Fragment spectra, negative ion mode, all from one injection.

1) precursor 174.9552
70.9202 <11>; 70.9244 <5>; 118.9647 <3>; 146.9602 <100> = C3ClN2O3- loss of CO; 174.9553 <25> = precursor
Assignment: Best ion formula, uncertain: C4ClN2O4-. Confidence 0.61. RT = 14.8 min CE 21.5.
Structure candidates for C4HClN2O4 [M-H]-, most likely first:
  1-chloro-1,3-diazinane-2,4,5,6-tetrone, O=C1NC(=O)N(Cl)C(=O)C1=O (0.16)
  O=C1NC(=O)C(=O)N(Cl)C1=O (in silico) (0.08)
  O=C1NC(=O)C([N+](=O)[O-])=C1Cl (in silico) (0.03)
  something else (0.73)

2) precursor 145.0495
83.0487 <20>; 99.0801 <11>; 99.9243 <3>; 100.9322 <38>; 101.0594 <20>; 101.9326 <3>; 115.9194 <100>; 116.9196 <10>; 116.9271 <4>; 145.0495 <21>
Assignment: Reads as inorganic or metal-containing ion. Confidence 0.80. The spectrum may be mixed. RT = 14.8 min CE 21.5.

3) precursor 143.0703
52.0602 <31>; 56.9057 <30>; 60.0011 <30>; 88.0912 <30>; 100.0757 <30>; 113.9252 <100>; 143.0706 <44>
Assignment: Reads as inorganic or metal-containing ion. This scan alone may not settle the call. Confidence 0.78. The spectrum may be mixed. RT = 14.8 min CE 21.5.

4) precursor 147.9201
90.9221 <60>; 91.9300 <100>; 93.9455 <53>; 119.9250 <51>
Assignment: Reads as inorganic or metal-containing ion. Confidence 0.80. RT = 14.7 min CE 21.5.

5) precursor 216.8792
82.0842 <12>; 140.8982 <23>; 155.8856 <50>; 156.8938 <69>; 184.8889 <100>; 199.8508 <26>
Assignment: Reads as inorganic or metal-containing ion. Confidence 0.80. RT = 14.8 min CE 21.5.

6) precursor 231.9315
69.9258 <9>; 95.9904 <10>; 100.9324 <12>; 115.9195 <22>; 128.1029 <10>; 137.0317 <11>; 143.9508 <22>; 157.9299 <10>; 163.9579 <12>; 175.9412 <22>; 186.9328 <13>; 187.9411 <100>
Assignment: Reads as inorganic or metal-containing ion. Confidence 0.80. RT = 14.7 min CE 21.5.

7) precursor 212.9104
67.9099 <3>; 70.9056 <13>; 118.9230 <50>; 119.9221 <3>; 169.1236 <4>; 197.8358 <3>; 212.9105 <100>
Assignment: Reads as inorganic or metal-containing ion. This scan alone may not settle the call. Confidence 0.78. RT = 14.8 min CE 21.5.

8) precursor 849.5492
190.7757 <2>; 241.0122 <6> = C6H10O8P-; 245.9213 <2>; 391.2248 <3> = C19H36O6P-; 405.2415 <2> = C20H38O6P-; 555.3618 <2>; 849.5506 <100> = precursor
Assignment: Tentatively the lipid PI 35:1 (C44H83O13P, [M-H]-). This scan alone may not settle the call. Confidence 0.69. RT = 14.8 min CE 21.5.

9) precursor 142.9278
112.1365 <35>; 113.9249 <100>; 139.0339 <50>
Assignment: Reads as inorganic or metal-containing ion. This scan alone may not settle the call. Confidence 0.78. The spectrum may be mixed. RT = 14.8 min CE 21.5.

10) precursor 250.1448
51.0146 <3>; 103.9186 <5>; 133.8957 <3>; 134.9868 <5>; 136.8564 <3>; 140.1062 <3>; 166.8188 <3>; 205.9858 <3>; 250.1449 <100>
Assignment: Reads as inorganic or metal-containing ion. This scan alone may not settle the call. Confidence 0.78. RT = 14.8 min CE 21.5.

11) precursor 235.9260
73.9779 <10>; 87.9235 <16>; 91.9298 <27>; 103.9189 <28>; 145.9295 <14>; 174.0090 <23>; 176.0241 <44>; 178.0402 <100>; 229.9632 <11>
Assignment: Reads as inorganic or metal-containing ion. This scan alone may not settle the call. Confidence 0.78. RT = 14.8 min CE 21.5.

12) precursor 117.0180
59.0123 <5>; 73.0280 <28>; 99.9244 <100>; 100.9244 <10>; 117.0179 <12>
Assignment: Reads as inorganic or metal-containing ion. Confidence 0.80. The spectrum may be mixed. RT = 14.8 min CE 21.5.

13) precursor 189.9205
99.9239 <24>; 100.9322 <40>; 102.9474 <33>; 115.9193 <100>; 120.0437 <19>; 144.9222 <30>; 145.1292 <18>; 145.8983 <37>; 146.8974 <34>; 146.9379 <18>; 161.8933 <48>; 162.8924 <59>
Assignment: Reads as inorganic or metal-containing ion. Confidence 0.80. RT = 14.8 min CE 21.5.

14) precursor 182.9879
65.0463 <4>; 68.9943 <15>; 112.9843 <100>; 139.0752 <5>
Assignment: Reads as inorganic or metal-containing ion. This scan alone may not settle the call. Confidence 0.78. RT = 14.8 min CE 21.5.

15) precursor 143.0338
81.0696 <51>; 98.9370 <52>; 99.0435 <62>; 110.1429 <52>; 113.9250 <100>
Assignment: Reads as inorganic or metal-containing ion. This scan alone may not settle the call. Confidence 0.78. The spectrum may be mixed. RT = 14.8 min CE 21.5.

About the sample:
Sample origin: Solanum lycopersicum
MS platform: Thermo Q Exactive Plus Orbitrap
Treatment: hypoxia (48 h waterlogging)
Material: roots
Strain: Moneymaker
Extract: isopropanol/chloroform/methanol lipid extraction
Method: C30 reversed phase, negative mode
Sample: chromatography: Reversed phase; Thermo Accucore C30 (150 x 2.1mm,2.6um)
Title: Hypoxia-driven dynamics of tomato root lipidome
